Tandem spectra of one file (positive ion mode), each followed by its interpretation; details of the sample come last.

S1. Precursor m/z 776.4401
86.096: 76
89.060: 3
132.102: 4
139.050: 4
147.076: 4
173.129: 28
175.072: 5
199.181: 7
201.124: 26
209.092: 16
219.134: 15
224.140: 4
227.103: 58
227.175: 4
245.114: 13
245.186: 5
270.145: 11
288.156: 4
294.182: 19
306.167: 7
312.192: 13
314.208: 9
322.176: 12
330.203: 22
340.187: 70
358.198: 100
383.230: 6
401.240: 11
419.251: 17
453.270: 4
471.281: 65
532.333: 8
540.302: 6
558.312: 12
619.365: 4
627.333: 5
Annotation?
Low-mass fragments fit 173.129 C8H17N2O2+, 86.096 C5H12N+. Often a marker: 86.096 (leucine or isoleucine immonium); isomers are possible. Formula: undetermined. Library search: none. Observed at 6.6 min.

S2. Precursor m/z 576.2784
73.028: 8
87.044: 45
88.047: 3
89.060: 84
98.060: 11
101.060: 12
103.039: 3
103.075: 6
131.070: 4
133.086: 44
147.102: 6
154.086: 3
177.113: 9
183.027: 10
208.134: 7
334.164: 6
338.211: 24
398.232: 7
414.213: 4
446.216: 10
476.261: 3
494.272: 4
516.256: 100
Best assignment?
Mass differences fit C2H4O2 to 516.256. Assigned ions: 516.256 C26H39NNaO8+, 89.060 C4H9O2+, 87.044 C4H7O2+. Tentative composition C28H43NNaO10+. Observed at 6.7 min.

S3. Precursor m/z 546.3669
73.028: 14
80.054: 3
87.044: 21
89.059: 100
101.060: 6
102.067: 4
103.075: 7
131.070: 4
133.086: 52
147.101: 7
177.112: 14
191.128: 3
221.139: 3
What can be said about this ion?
Low-mass fragments fit 147.101 C7H15O3+, 101.060 C5H9O2+, 89.059 C4H9O2+, 87.044 C4H7O2+, 73.028 C3H5O2+. Often a marker: 89.059 (polyethylene glycol unit); isomers are possible. Candidate ion formulas, none certain: C28H52NO9+, score 0.16. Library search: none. Observed at 6.7 min.

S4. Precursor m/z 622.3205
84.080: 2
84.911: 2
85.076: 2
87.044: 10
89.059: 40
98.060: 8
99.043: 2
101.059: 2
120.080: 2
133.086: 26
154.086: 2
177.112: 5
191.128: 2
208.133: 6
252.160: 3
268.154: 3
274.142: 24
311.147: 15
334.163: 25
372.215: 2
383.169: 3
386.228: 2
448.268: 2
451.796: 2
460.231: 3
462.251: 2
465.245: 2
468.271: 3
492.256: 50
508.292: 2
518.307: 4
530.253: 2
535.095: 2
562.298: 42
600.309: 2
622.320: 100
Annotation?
Mass differences fit C2H4O2 to 562.298. Peaks explained: 562.298 C28H45NNaO9+, 492.256 C24H39NNaO8+. Tentative composition C30H49NNaO11+. Observed at 6.7 min.

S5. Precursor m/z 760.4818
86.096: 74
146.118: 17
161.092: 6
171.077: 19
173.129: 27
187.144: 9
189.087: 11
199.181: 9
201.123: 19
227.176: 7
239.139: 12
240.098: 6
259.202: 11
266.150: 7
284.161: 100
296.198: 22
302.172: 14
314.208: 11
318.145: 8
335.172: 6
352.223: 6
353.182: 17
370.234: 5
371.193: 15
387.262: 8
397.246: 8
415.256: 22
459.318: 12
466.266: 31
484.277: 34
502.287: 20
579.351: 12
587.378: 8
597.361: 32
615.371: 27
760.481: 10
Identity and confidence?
Low-mass fragments fit 173.129 C8H17N2O2+, 171.077 C7H11N2O3+, 161.092 C6H13N2O3+, 146.118 C7H16NO2+, 86.096 C5H12N+. Often a marker: 86.096 (leucine or isoleucine immonium); isomers are possible. Formula: undetermined. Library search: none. Observed at 6.7 min.

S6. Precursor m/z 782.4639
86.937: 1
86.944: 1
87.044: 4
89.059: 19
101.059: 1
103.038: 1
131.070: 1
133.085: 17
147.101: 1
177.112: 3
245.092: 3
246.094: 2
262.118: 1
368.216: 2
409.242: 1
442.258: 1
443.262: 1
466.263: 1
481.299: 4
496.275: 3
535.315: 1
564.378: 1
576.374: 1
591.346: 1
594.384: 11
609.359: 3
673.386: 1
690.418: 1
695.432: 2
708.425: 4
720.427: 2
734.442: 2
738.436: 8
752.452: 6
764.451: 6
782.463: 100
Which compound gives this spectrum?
Mass differences fit H2O to 764.451, CH2O to 752.452. Low-mass fragments fit 103.038 C4H7O3+, 89.059 C4H9O2+, 87.044 C4H7O2+. Often a marker: 89.059 (polyethylene glycol unit); isomers are possible. Formula: undetermined. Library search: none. Observed at 6.7 min.

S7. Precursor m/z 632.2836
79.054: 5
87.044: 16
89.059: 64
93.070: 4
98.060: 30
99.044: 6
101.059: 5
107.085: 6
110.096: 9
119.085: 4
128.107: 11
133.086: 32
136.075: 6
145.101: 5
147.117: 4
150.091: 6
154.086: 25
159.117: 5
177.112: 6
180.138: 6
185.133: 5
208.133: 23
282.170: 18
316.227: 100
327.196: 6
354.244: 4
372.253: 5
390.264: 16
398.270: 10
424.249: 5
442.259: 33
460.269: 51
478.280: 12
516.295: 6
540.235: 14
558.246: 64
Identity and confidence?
Low-mass fragments fit 145.101 C11H13+, 110.096 C7H12N+, 107.085 C8H11+, 89.059 C4H9O2+, 87.044 C4H7O2+. Often a marker: 89.059 (polyethylene glycol unit); isomers are possible. Candidate ion formulas, none certain: C29H47NO12P+, score 0.18. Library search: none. Observed at 6.7 min.

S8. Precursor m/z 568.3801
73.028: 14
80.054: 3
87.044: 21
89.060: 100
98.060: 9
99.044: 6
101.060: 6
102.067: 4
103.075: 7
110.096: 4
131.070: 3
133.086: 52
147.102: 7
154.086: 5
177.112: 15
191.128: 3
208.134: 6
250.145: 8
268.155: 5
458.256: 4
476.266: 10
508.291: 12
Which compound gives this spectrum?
Low-mass fragments fit 103.075 C5H11O2+, 98.060 C5H8NO+, 89.060 C4H9O2+, 87.044 C4H7O2+, 73.028 C3H5O2+. Often a marker: 89.060 (polyethylene glycol unit); isomers are possible. Formula: undetermined. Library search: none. Observed at 6.7 min.

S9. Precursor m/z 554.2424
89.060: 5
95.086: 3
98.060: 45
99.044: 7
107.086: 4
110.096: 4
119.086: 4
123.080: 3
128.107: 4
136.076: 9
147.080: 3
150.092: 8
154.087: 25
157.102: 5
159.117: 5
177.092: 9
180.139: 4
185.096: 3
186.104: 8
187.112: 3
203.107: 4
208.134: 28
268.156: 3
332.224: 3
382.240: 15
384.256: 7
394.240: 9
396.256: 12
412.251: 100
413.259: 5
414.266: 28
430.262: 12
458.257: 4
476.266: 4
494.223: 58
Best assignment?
Low-mass fragments fit 154.087 C8H12NO2+, 150.092 C9H12NO+, 136.076 C8H10NO+, 99.044 C5H7O2+, 98.060 C5H8NO+. Candidate ion formulas, none certain: C27H40NO9S+, score 0.63. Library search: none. Observed at 6.7 min.

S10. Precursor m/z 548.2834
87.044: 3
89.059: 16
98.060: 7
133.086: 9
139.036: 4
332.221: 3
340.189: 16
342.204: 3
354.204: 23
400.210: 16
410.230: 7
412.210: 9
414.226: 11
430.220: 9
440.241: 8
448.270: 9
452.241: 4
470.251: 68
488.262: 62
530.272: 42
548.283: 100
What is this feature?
Mass differences fit H2O to 530.272, C2H4O2 to 488.262. Peaks explained: 530.272 C27H41NNaO8+, 488.262 C25H39NNaO7+, 470.251 C25H37NNaO6+. [M+Na]+ of C27H43NO9; a weak lead is Spliceostatin H, CC(=O)OC(C)C=CC(=O)NC1CC(C)C(CC=C(C)C=CC2OC(C)(O)CC(O)(CO)C2O)OC1C or something close to it. Observed at 6.8 min.
Chance of each structure for C27H43NO9 [M+Na]+: Spliceostatin H, CC(=O)OC(C)C=CC(=O)NC1CC(C)C(CC=C(C)C=CC2OC(C)(O)CC(O)(CO)C2O)OC1C (16%); other (84%)

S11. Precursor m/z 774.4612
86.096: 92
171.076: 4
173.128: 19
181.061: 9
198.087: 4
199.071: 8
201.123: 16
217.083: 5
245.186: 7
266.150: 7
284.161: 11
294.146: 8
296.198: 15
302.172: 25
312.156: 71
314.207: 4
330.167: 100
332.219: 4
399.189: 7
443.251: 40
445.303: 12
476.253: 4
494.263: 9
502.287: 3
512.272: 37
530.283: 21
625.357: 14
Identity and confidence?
Low-mass fragments fit 173.128 C8H17N2O2+, 86.096 C5H12N+. Often a marker: 86.096 (leucine or isoleucine immonium); isomers are possible. Formula: undetermined. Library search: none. Observed at 6.8 min.

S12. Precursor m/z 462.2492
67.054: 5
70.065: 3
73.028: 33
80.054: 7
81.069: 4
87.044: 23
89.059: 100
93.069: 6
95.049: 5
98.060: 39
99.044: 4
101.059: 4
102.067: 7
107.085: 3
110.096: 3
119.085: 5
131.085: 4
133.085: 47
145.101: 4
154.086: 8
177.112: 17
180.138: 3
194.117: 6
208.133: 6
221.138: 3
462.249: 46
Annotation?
Tentative composition C25H36NO7+. A better scan would help confirm this. Observed at 6.8 min.

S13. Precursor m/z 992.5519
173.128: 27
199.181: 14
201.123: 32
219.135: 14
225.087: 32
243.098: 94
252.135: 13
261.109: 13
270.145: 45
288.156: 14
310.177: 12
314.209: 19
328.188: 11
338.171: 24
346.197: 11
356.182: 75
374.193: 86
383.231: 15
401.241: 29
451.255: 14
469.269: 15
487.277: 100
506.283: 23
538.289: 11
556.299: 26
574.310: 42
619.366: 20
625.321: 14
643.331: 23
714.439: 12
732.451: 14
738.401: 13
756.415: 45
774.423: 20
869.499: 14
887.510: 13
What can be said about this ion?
Low-mass fragments fit 173.128 C8H17N2O2+. Formula: undetermined. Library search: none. Observed at 6.8 min.

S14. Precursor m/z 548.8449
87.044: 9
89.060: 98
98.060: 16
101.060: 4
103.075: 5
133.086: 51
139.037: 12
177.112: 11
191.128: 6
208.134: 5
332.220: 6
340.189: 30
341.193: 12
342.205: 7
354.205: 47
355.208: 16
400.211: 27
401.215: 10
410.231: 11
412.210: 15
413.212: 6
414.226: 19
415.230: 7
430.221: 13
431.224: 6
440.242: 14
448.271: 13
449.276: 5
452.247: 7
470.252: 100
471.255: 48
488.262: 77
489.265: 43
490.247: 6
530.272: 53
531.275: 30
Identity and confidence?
Low-mass fragments fit 103.075 C5H11O2+, 98.060 C5H8NO+, 89.060 C4H9O2+, 87.044 C4H7O2+. Often a marker: 89.060 (polyethylene glycol unit); isomers are possible. Formula: undetermined. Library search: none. Observed at 6.8 min.

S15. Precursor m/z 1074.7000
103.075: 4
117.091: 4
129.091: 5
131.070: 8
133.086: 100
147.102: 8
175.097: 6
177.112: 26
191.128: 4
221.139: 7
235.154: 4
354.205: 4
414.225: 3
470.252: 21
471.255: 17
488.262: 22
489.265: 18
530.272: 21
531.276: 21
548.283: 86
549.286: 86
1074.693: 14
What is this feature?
Low-mass fragments fit 147.102 C7H15O3+, 131.070 C6H11O3+. Formula: undetermined. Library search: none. Observed at 6.8 min.

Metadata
Organism or sample type: Burkholderia
Mass spectrometer: Orbitrap ID-X
This injection: method: Orbitrap ID-X LC-MS/MS; extract: XAD resin
Title: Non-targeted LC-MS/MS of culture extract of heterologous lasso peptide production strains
